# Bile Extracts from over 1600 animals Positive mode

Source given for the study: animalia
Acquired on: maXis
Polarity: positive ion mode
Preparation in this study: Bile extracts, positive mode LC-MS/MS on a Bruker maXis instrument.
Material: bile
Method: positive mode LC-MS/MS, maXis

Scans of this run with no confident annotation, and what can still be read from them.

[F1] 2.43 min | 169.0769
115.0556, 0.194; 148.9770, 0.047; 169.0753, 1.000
Composition C11H9N2+; not identified further. This scan alone may not settle the call.

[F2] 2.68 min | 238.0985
125.0149, 1.000 (C7H6Cl+ (C6H11NO lost)); 126.0182, 0.077; 127.0108, 0.456
128.0647, 0.083; 141.0123, 0.104; 151.0297, 0.169 (C9H8Cl+ (C4H9NO lost))
152.0279, 0.097; 154.0781, 0.144; 163.0325, 0.204
165.0107, 0.078 (C9H6ClO+ (C4H11N lost)); 179.0589, 0.177; 181.0590, 0.097
220.0892, 0.119 (C13H15ClN+ (H2O lost)); 222.0843, 0.083
[M+H]+ of C13H16ClNO; best candidate, uncertain: Ketamine, CNC1(c2ccccc2Cl)CCCCC1=O. This scan alone may not settle the call.
Possible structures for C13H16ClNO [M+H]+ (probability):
- Ketamine, CNC1(c2ccccc2Cl)CCCCC1=O (0.54)
- 2-(3-chlorophenyl)-2-(methylamino)cyclohexan-1-one, CNC1(c2cccc(Cl)c2)CCCCC1=O (0.03)
- none of these (0.43)

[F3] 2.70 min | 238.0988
125.0161, 1.000 (C7H6Cl+ (C6H11NO lost)); 127.0131, 0.388; 141.0096, 0.104 (C7H6ClO+ (C6H11N lost))
151.0295, 0.201 (C9H8Cl+ (C4H9NO lost)); 152.0259, 0.157 (C8H7ClN+ (C5H10O lost)); 153.0705, 0.129
156.0893, 0.106; 163.0305, 0.195 (C10H8Cl+ (C3H9NO lost)); 165.0101, 0.123 (C9H6ClO+ (C4H11N lost))
179.0634, 0.547; 181.0537, 0.109; 207.0599, 0.136
220.0901, 0.203 (C13H15ClN+ (H2O lost)); 222.0886, 0.124
[M+H]+ of C13H16ClNO; best candidate, uncertain: Ketamine, CNC1(c2ccccc2Cl)CCCCC1=O. Likely class: Benzene and substituted derivatives. This scan alone may not settle the call.
Possible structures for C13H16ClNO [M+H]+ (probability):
- Ketamine, CNC1(c2ccccc2Cl)CCCCC1=O (0.61)
- 1-(2-chlorophenyl)-2-methyliminocyclohexan-1-ol, CN=C1CCCCC1(O)c1ccccc1Cl (0.15)
- 2-(2-chlorophenyl)-3-(methylamino)cyclohexan-1-one, CNC1CCCC(=O)C1c1ccccc1Cl (0.04)
- none of these (0.20)

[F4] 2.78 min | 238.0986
125.0154, 1.000 (C7H6Cl+ chlorobenzyl); 126.0187, 0.079; 127.0114, 0.275
144.0934, 0.053; 151.0323, 0.070; 153.0294, 0.049
154.0775, 0.054; 163.0303, 0.165 (C10H8Cl+ (C3H9NO lost)); 165.0099, 0.083 (C9H6ClO+ (C4H11N lost))
179.0624, 0.182 (C11H12Cl+ (C2H5NO lost)); 181.0587, 0.067; 189.0456, 0.054 (C12H10Cl+ (CH7NO lost))
207.0562, 0.082 (C12H12ClO+ (CH5N lost)); 220.0875, 0.144 (C13H15ClN+ (H2O lost))
[M+H]+ of C13H16ClNO, probably Ketamine, CNC1(c2ccccc2Cl)CCCCC1=O. Likely class: Benzene and substituted derivatives.
Possible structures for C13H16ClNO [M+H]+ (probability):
- Ketamine, CNC1(c2ccccc2Cl)CCCCC1=O (0.85)
- 1-(2-chlorophenyl)-2-methyliminocyclohexan-1-ol, CN=C1CCCCC1(O)c1ccccc1Cl (0.05)
- none of these (0.10)

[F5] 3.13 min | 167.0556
105.0657, 0.407; 119.0133, 0.378; 133.0116, 0.571 (C4H5O5+ (CH6O lost))
151.0238, 1.000 (C4H7O6+ (CH4 lost))
Best ion formula, uncertain: C5H11O6+. This scan alone may not settle the call.
Possible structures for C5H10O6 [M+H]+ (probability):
- Xylonic acid, O=C(O)C(O)C(O)C(O)CO (0.22)
- Xylan,Birch, OC1OC(O)C(O)C(O)C1O (0.03)
- none of these (0.75)

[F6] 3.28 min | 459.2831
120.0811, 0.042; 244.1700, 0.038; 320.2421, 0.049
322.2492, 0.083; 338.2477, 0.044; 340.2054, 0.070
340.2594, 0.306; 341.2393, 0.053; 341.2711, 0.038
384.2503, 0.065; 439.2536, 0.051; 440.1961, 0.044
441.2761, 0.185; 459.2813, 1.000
Mass differences fit C2H5NO2 to 384.2503. Small ions: 120.0811 C8H10N+. Formula: undetermined. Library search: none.

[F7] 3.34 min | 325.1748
136.0754, 0.556 (C8H10NO+ (C8H15NO4 lost)); 137.0782, 0.119; 149.0569, 0.047
152.0634, 0.055; 153.0670, 0.085; 164.0710, 1.000 (C9H10NO2+ (C7H15NO3 lost))
165.0639, 0.096; 168.0604, 0.070; 175.0087, 0.045
182.0779, 0.144; 215.0214, 0.055; 233.0347, 0.079
251.0408, 0.069; 255.0443, 0.068
Best ion formula, uncertain: C16H25N2O5+. This spectrum alone may not be enough to confirm it.

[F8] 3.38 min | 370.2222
97.0207, 0.065; 97.0328, 0.060; 121.0444, 0.167
121.0659, 1.000 (C8H9O+); 122.0657, 0.079; 135.0814, 0.394 (C9H11O+)
144.0622, 0.063; 149.0957, 0.248 (C10H13O+); 162.0759, 0.132 (C6H12NO4+)
232.1675, 0.183 (C15H22NO+ (C4H10O5 lost)); 352.2089, 0.728 (C19H30NO5+ (H2O lost)); 353.1778, 0.053
353.2181, 0.110; 370.2227, 0.068 (precursor)
Ion C19H32NO6+, likely [M+H]+ of C19H31NO6; structure open.

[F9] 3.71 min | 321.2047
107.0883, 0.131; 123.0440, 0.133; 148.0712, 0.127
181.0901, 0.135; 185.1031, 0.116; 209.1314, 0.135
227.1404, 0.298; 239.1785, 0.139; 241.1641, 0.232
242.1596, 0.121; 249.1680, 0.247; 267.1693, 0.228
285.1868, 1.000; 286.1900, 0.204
Ion C19H29O4+, likely [M+H]+ of C19H28O4; structure open.

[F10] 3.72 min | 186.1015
103.0587, 0.101; 117.0616, 0.038; 118.0643, 0.042 (C8H8N+ (C3H4N2 lost))
128.0526, 0.032; 129.0568, 0.046; 130.0653, 0.211 (C9H8N+ (C2H4N2 lost))
143.0629, 0.029; 144.0707, 0.116; 157.0797, 0.046
159.0929, 0.066; 170.0711, 0.286 (C10H8N3+ (CH4 lost)); 171.0790, 0.689
184.0861, 0.115; 186.1022, 1.000 (precursor)
Best ion formula, uncertain: C11H12N3+. Another ion of the same compound would help confirm this.

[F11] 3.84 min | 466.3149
158.0820, 0.521 (C7H12NO3+ (*C(C)CCC(=O)NCC(=O)O)); 159.1183, 0.717; 183.1192, 0.345
185.1294, 0.332; 199.1505, 0.714; 209.1318, 0.820 (C16H17+)
211.1447, 0.626; 213.1644, 0.662 (C16H21+); 227.1416, 0.822 (C16H19O+)
227.1756, 0.466; 319.2387, 0.797 (C24H31+ (C2H13NO6 lost)); 320.2457, 0.344
337.2504, 1.000 (C24H33O+ (C2H11NO5 lost)); 412.2775, 0.676
[M+H]+ of C26H43NO6, probably glycocholic acid, CC(CCC(=O)NCC(=O)O)C1CCC2C3C(O)CC4CC(O)CCC4(C)C3CC(O)C12C. Likely class: Steroids and steroid derivatives.
Possible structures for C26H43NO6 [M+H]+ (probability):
- glycocholic acid, CC(CCC(=O)NCC(=O)O)C1CCC2C3C(O)CC4CC(O)CCC4(C)C3CC(O)C12C (0.86)
- none of these (0.14)

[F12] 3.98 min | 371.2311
119.0846, 0.053 (C9H11+); 143.0859, 0.046 (C11H11+); 145.0995, 0.099 (C11H13+)
146.1082, 0.097; 159.1160, 0.136 (C12H15+); 183.1192, 0.056
197.1346, 0.054; 239.1846, 0.068; 251.1745, 0.044 (C14H23N2O2+ (C8H8O lost))
253.1937, 1.000 (C19H25+ (C3H6N2O3 lost)); 254.2008, 0.661; 255.2049, 0.123
271.2009, 0.131 (C14H27N2O3+ (C8H4 lost)); 353.2177, 0.104
Best ion formula, uncertain: C22H31N2O3+.

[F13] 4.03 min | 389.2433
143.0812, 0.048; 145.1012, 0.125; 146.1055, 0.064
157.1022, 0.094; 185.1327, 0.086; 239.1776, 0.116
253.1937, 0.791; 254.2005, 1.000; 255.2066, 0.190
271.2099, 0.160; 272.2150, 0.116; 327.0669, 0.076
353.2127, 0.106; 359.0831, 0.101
Small ions: 145.1012 C11H13+. Ranked ion formulas (unconfirmed): C22H33N2O4+, score 0.14. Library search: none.

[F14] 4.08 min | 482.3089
158.0829, 0.170; 169.1009, 0.122 (C13H13+); 209.1319, 0.147 (C16H17+)
211.1486, 0.326 (C16H19+); 225.1667, 0.126; 227.1428, 0.150 (C16H19O+)
243.1404, 0.142; 323.2364, 0.183 (C23H31O+ (C3H13NO6 lost)); 333.2201, 0.232 (C24H29O+ (C2H15NO6 lost))
335.2300, 0.165; 351.2310, 1.000 (C24H31O2+ (C2H13NO5 lost)); 352.2322, 0.359
369.2391, 0.274 (C24H33O3+ (C2H11NO4 lost)); 370.2487, 0.119
Best ion formula, uncertain: C26H44NO7+. Another ion of the same compound would help confirm this.

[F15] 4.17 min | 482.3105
158.0804, 0.203 (C7H12NO3+); 199.1456, 0.304; 209.1312, 0.318 (C16H17+)
211.1427, 0.251; 223.1469, 0.205 (C17H19+); 227.1405, 0.560 (C16H19O+)
235.1439, 0.240; 253.1597, 0.361 (C18H21O+); 317.2225, 0.494
335.2362, 1.000 (C24H31O+ (C2H13NO6 lost)); 336.2370, 0.307; 353.2447, 0.236 (C24H33O2+ (C2H11NO5 lost))
410.2648, 0.355; 428.2816, 0.200 (C26H38NO4+ (3 H2O lost))
Best ion formula, uncertain: C26H44NO7+. Another ion of the same compound would help confirm this.

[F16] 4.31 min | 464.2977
126.0191, 0.705 (C5H4NO3+); 159.1176, 0.630 (C12H15+); 185.1332, 0.378 (C14H17+)
199.1471, 0.745 (C15H19+); 209.1314, 0.691 (C16H17+); 213.1636, 0.537 (C16H21+)
227.1421, 1.000 (C16H19O+); 227.1773, 0.525 (C17H23+); 229.1624, 0.385
243.1390, 0.358 (C16H19O2+); 317.2228, 0.724 (C24H29+ (C2H13NO6 lost)); 335.2314, 0.828
337.2492, 0.644 (C24H33O+ (C2H9NO5 lost)); 353.2396, 0.466
Best ion formula, uncertain: C26H42NO6+. Likely class: Steroids and steroid derivatives.
Possible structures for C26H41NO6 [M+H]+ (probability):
- CC(CCC(=O)N=CC(=O)O)C1CCC2C3C(O)CC4CC(O)CCC4(C)C3CC(O)C12C (in silico) (0.10)
- none of these (0.90)

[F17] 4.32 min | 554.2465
147.9947, 0.010; 184.0710, 0.010 (C7H10N3O3+); 337.2593, 0.011
413.2538, 0.015; 484.2581, 0.025; 485.2484, 0.009
500.1969, 0.019; 518.2184, 0.034; 519.2258, 0.015
520.2870, 0.010; 536.2343, 0.113 (C29H34N3O7+ (H2O lost)); 537.2300, 0.024
539.2423, 0.009; 554.2438, 1.000 (precursor)
Best ion formula, uncertain: C29H36N3O8+. This scan alone may not settle the call.

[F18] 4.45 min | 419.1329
343.0810, 0.044 (C18H15O7+ (C3H8O2 lost)); 346.0637, 0.050; 361.0913, 0.034
371.0743, 0.124 (C19H15O8+ (C2H8O lost)); 373.0858, 0.031; 374.0612, 0.053
386.0974, 0.035; 389.0859, 1.000 (C19H17O9+ (C2H6 lost)); 390.0889, 0.278
391.0884, 0.029; 403.0990, 0.048 (C20H19O9+ (CH4 lost)); 404.1046, 0.129
405.1149, 0.037; 419.1325, 0.303 (precursor)
Tentatively 7-Hydroxy-3,3',4',5,6,8-hexamethoxyflavone, COc1ccc(-c2oc3c(OC)c(O)c(OC)c(OC)c3c(=O)c2OC)cc1OC or a related isomer (C21H22O9, [M+H]+).
Possible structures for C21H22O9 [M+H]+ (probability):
- COc1ccc(-c2oc3c(OC)c(OC)c(OC)c(O)c3c(=O)c2OC)cc1OC (0.30)
- Natsudaidain, COc1ccc(-c2oc3c(OC)c(OC)c(OC)c(OC)c3c(=O)c2O)cc1OC (0.07)
- 7-Hydroxy-3,3',4',5,6,8-hexamethoxyflavone, COc1ccc(-c2oc3c(OC)c(O)c(OC)c(OC)c3c(=O)c2OC)cc1OC (0.05)
- Gardenin A, COc1cc(-c2cc(=O)c3c(O)c(OC)c(OC)c(OC)c3o2)cc(OC)c1OC (0.03)
- none of these (0.55)

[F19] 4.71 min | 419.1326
311.0555, 0.024; 343.0742, 0.040; 346.0718, 0.026
361.0886, 0.024; 371.0750, 0.067 (C19H15O8+ (C2H8O lost)); 374.0599, 0.063
386.1003, 0.040; 389.0837, 1.000 (C19H17O9+ (C2H6 lost)); 390.0894, 0.194
391.0956, 0.037; 403.1064, 0.038; 404.1092, 0.098
405.1075, 0.033; 419.1340, 0.221 (precursor)
Best ion formula, uncertain: C21H23O9+. Another ion of the same compound would help confirm this.

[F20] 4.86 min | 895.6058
309.2547, 0.199; 310.2587, 0.054; 337.2467, 0.116 (C19H33N2O3+)
338.2600, 0.069; 355.2248, 0.084; 355.2609, 0.297
356.2643, 0.092; 373.2754, 0.085; 426.2920, 0.051
430.2915, 0.102; 448.3027, 1.000; 449.3081, 0.237
502.3205, 0.088; 503.3143, 0.060
Best ion formula, uncertain: C52H83N2O10+.

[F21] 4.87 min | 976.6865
319.2457, 0.028; 337.2505, 0.200; 338.2502, 0.053 (C16H36NO6+)
426.2983, 1.000; 427.3028, 0.285; 444.3093, 0.591
445.3094, 0.181 (C31H41O2+); 446.3112, 0.039; 462.3189, 0.238
463.3250, 0.070; 464.2856, 0.059 (C22H42NO9+); 480.3284, 0.566
481.3308, 0.140; 502.3127, 0.320
Best ion formula, uncertain: C54H94N3O12+. Another ion of the same compound would help confirm this.

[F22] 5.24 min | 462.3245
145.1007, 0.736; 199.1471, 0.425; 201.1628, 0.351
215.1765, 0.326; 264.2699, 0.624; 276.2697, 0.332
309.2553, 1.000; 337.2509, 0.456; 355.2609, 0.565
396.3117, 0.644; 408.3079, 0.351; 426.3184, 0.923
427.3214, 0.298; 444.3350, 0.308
Small ions: 145.1007 C11H13+. Formula: undetermined. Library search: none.

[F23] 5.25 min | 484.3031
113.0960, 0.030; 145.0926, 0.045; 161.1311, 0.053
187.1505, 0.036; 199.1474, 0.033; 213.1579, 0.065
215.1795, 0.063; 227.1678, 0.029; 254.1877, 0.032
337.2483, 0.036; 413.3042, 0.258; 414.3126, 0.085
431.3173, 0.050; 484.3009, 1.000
Formula: undetermined. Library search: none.

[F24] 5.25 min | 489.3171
414.3129, 0.078; 427.3123, 0.447; 428.3170, 0.188
443.2612, 0.099; 443.3101, 0.146 (C26H44NaO4+ (CH2O2 lost)); 445.3399, 0.174
470.2514, 0.111; 470.2878, 0.148; 471.2093, 0.114
471.2426, 0.101; 471.3062, 1.000 (C27H44NaO5+ (H2O lost)); 472.3143, 0.403
486.3158, 0.193; 489.3129, 0.772 (precursor)
Ion C27H46NaO6+, likely [M+Na]+ of C27H46O6; structure open. Likely class: Steroids and steroid derivatives. This scan alone may not settle the call.
Possible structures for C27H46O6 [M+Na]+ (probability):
- CC(CCC(O)C(C)C(=O)O)C1CCC2C3C(O)CC4CC(O)CCC4(C)C3CC(O)C12C (0.07)
- CC(CCCC(C)(O)C(=O)O)C1CCC2C3C(O)CC4CC(O)CCC4(C)C3CC(O)C12C (0.05)
- none of these (0.88)

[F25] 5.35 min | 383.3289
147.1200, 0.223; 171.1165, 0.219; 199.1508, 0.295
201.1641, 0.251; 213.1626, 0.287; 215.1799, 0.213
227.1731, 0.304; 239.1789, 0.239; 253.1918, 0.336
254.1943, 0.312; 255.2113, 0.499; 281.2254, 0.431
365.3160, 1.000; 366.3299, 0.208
Composition C27H43O+; not identified further. This scan alone may not settle the call.

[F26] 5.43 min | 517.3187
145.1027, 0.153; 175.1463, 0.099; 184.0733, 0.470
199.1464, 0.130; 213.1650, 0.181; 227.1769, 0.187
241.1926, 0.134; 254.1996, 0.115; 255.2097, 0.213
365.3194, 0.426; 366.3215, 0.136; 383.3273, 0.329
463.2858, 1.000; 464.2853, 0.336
Mass differences fit 3 H2O to 463.2858. Formula: undetermined. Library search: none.

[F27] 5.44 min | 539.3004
184.0614, 0.011; 184.0787, 0.017; 423.3260, 0.013
441.2521, 0.021; 441.3332, 0.223 (C27H46NaO3+ (H2O4S lost)); 442.3295, 0.047
457.3289, 0.018; 459.2405, 0.043; 459.3438, 1.000 (C27H48NaO4+ (SO3 lost))
460.3456, 0.340; 461.3460, 0.043; 462.3523, 0.011
477.3593, 0.057; 478.3532, 0.023
Ion C27H48NaO7S+, likely [M+Na]+ of C27H48O7S; structure open. Likely class: Steroids and steroid derivatives.

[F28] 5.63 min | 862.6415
319.2422, 0.018; 337.2504, 0.067 (C24H33O+); 369.2769, 0.895 (C25H37O2+)
370.2805, 0.245; 371.2838, 0.032; 387.2870, 1.000 (C25H39O3+)
388.2906, 0.266; 389.2937, 0.039; 405.2984, 0.148 (C25H41O4+)
406.3010, 0.041; 423.3083, 0.049 (C25H43O5+); 440.3349, 0.163 (C25H46NO5+)
441.3386, 0.046; 445.2906, 0.206
Best ion formula, uncertain: C50H88NO10+. Another ion of the same compound would help confirm this.

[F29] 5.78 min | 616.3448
122.0625, 0.097; 140.0709, 0.164 (C7H10NO2+); 152.0732, 0.077
170.0847, 0.064; 184.0724, 0.078 (C5H15NO4P+); 188.0925, 0.374 (C8H14NO4+)
189.0960, 0.084; 206.0998, 0.070; 220.0361, 0.094 (C7H11NO5P+)
294.0743, 0.148; 313.2718, 1.000 (C19H37O3+); 314.2715, 0.172
514.2931, 0.113 (C26H45NO7P+ (CH10O5 lost)); 532.2987, 0.144
Ion C27H55NO12P+, likely [M+H]+ of C27H54NO12P; structure open. Likely class: Glycerophospholipids.
Possible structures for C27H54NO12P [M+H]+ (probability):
- CCCCCCCCCCCCCCCC(=O)OCC(O)COP(=O)(O)OCCNCC1(O)OCC(O)C(O)C1O (0.23)
- CCCCCCCCCCCCCCCC(=O)OC(CO)COP(=O)(O)OCCNCC1(O)OCC(O)C(O)C1O (0.09)
- none of these (0.68)
